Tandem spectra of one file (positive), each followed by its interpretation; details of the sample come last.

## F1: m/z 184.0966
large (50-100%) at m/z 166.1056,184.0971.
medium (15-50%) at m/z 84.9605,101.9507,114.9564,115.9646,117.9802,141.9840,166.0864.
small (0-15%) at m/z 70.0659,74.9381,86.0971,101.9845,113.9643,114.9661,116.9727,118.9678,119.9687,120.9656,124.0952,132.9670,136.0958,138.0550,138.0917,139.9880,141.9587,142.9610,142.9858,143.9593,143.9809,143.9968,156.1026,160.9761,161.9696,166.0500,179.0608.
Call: Main product ions: 166.0864 C9H12NO2+, 86.0971 C5H12N+, 70.0659 C4H8N+. Best ion formula, uncertain: C9H14NO3+. Retention 751 s.

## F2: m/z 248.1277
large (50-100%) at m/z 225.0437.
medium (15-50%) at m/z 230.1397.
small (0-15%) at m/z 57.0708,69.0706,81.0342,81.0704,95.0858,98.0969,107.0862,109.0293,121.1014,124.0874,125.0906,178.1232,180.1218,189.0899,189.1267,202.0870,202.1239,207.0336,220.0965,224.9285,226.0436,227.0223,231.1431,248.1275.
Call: The ion is C14H18NO3+. A better scan would help confirm this. Much of the strong signal is not assigned to this ion. Retention 751 s.

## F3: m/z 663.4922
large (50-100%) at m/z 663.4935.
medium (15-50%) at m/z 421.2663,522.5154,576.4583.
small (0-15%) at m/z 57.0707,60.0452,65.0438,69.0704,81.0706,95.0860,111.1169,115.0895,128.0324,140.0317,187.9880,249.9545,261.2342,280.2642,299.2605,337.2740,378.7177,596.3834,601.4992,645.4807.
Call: Best ion formula, uncertain: C36H68N2NaO7+. The call may need more than this one scan. Estimated probability 0.65. Retention 752 s.
Ranked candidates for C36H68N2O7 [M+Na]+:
CC(C)CCCCCCCCCCCC(=O)OC(CCCCCCCCCCC(C)C)CC(=O)NCC(=O)NC(CO)C(=O)O (18%)
Topostin D (D640), CCCCCCCCCCCCCC(CC(=O)NCC(=O)NC(CO)C(=O)O)OC(=O)CCCCCCCCCCCC(C)C (6%)
not listed (76%)

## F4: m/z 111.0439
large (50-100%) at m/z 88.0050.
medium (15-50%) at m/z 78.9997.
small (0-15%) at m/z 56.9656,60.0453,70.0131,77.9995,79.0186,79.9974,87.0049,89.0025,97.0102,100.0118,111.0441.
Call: Best ion formula, uncertain: C6H7O2+. The call may need more than this one scan. Much of the strong signal is not assigned to this ion. Retention 750 s.

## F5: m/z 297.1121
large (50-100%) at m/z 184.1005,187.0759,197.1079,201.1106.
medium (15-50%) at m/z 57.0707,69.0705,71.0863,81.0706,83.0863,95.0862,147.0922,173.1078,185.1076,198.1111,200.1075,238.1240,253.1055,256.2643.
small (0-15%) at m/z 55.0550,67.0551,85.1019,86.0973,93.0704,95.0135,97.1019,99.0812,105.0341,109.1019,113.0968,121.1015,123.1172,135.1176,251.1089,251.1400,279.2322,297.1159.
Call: Neutral losses: CH2O2 to 251.1089. Fragments with one fitting formula: 173.1078 C11H13N2+, 147.0922 C9H11N2+, 95.0862 C7H11+, 83.0863 C6H11+, 81.0706 C6H9+, 71.0863 C5H11+, 69.0705 C5H9+, 57.0707 C4H9+. Retention 752 s.

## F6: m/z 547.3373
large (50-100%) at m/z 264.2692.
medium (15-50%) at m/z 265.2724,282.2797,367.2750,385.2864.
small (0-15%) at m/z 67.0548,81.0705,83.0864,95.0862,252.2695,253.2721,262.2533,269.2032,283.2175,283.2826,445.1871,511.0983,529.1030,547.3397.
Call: Candidate ion formulas, none certain: C30H47N2O7+ 0.44. Neutral losses: C6H10O5 to 385.2864, C6H12O6 to 367.2750. Retention 752 s.

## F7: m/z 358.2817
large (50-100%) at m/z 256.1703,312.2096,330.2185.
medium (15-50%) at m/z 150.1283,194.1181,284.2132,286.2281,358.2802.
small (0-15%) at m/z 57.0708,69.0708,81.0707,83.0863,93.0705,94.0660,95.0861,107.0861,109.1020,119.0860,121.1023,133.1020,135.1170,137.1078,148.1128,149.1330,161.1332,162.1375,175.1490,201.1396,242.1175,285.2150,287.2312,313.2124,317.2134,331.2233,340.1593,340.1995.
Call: Fragments with one fitting formula: 150.1283 C10H16N+, 148.1128 C10H14N+, 135.1170 C10H15+, 107.0861 C8H11+, 95.0861 C7H11+, 94.0660 C6H8N+, 93.0705 C7H9+, 81.0707 C6H9+. Retention 752 s.

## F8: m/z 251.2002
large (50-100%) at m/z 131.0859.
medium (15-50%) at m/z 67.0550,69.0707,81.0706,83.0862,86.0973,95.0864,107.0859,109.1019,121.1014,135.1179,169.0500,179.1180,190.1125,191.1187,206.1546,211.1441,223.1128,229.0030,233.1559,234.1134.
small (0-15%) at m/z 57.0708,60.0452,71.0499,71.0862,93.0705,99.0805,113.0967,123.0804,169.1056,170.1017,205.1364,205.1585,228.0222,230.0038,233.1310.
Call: Neutral losses: C2H6O to 205.1585. Fragments with one fitting formula: 109.1019 C8H13+, 107.0859 C8H11+, 95.0864 C7H11+, 86.0973 C5H12N+, 83.0862 C6H11+, 81.0706 C6H9+, 69.0707 C5H9+, 67.0550 C5H7+. Commonly read as 86.0973 (leucine or isoleucine immonium), though other structures fit. Retention 750 s.

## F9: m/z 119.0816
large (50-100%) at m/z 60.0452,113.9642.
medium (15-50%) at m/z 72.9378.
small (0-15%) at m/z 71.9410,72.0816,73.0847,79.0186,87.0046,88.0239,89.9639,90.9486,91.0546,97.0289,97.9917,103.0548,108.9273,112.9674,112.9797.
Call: Best ion formula, uncertain: C4H11N2O2+. The call may need more than this one scan. Much of the strong signal is not assigned to this ion. Retention 751 s.

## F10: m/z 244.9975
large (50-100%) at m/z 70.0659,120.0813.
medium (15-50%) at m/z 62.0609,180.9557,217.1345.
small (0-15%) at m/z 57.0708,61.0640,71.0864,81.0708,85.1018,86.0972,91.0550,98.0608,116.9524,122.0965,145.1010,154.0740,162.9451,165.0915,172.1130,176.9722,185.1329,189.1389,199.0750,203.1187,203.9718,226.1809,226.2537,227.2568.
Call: Unknown. Retention 751 s.

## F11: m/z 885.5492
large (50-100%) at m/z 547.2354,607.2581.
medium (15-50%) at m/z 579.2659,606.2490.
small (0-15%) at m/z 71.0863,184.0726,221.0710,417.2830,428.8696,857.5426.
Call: Assigned ions: 607.2581 C35H35N4O6+, 547.2354 C33H31N4O4+, 221.0710 C14H9N2O+. [M+H]+ of C55H72N4O6; a weak lead is Pheophytin-b, C=Cc1c(C)c2cc3nc(c4c5[nH]c(cc6nc(cc1[nH]2)C(C=O)=C6CC)c(C)c5C(=O)C4C(=O)OC)C(CCC(=O)OCC=C(C)CCCC(C)CCCC(C)CCCC(C)C)C3C or something close to it. Likely class: Tetrapyrroles and derivatives. Estimated probability 0.66. Retention 750 s.
Ranked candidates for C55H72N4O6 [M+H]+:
Pheophytin-b, C=Cc1c(C)c2cc3nc(c4c5[nH]c(cc6nc(cc1[nH]2)C(C=O)=C6CC)c(C)c5C(=O)C4C(=O)OC)C(CCC(=O)OCC=C(C)CCCC(C)CCCC(C)CCCC(C)C)C3C (66%)
not listed (34%)

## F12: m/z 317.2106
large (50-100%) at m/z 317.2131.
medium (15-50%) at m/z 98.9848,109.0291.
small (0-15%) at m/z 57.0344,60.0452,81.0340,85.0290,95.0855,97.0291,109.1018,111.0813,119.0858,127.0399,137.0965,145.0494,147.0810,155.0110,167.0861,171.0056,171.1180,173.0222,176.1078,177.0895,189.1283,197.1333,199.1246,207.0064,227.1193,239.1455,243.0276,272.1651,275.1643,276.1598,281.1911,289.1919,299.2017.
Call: Peaks explained: 147.0810 C10H11O+, 109.0291 C6H5O2+. Ion C20H29O3+, likely [M+H]+ of C20H28O3; structure open. Retention 752 s.

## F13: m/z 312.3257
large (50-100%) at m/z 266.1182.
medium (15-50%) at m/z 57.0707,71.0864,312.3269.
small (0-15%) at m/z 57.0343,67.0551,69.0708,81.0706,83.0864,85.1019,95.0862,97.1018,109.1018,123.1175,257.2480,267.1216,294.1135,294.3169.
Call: Fragment formulas: 95.0862 C7H11+, 85.1019 C6H13+, 81.0706 C6H9+, 71.0864 C5H11+, 57.0707 C4H9+, 57.0343 C3H5O+. Best ion formula, uncertain: C20H42NO+. Much of the strong signal is not assigned to this ion. Retention 752 s.

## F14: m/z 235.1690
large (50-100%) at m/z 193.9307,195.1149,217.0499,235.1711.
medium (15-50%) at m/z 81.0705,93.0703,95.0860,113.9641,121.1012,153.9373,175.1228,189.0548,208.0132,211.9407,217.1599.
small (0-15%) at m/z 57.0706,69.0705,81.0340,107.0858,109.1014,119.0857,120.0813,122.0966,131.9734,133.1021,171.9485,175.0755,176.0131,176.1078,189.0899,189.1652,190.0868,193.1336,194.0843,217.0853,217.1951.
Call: Peaks explained: 217.1599 C15H21O+, 93.0703 C7H9+. The ion is C15H23O2+. Retention 751 s.

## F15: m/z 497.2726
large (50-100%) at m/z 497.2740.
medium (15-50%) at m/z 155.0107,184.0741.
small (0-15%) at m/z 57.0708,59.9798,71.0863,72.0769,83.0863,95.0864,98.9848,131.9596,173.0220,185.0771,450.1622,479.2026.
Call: Candidate ion formulas, none certain: C24H42NaO9+ 0.09. Fragments with one fitting formula: 95.0864 C7H11+, 83.0863 C6H11+, 71.0863 C5H11+. Retention 750 s.

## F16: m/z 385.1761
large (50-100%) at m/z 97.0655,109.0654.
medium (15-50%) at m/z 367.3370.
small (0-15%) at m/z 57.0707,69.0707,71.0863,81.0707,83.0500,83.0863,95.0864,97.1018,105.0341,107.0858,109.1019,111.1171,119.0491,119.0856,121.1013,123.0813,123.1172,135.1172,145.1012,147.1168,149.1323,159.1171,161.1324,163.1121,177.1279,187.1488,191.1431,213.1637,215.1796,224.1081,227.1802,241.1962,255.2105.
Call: Candidate ion formulas, none certain: C21H25N2O5+ 0.28. Fragments with one fitting formula: 123.0813 C8H11O+, 109.1019 C8H13+, 109.0654 C7H9O+, 97.0655 C6H9O+, 95.0864 C7H11+, 83.0863 C6H11+, 83.0500 C5H7O+, 81.0707 C6H9+. Retention 750 s.

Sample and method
Source given for the study: cereal vinegar sediment (food)
Acquired on: Q Exactive HF-X
Study design: Untargeted LC-MS/MS profiling of the metabolite composition of cereal vinegar sediment, a precipitate from traditional grain vinegar. Runs are replicate extracts of the same sediment in positive mode; the hepatoprotective mouse study is not part of these runs.
Extract: 80% methanol
Method: positive mode, HSS T3, Q Exactive HF-X
Material: cereal vinegar sediment
Dataset: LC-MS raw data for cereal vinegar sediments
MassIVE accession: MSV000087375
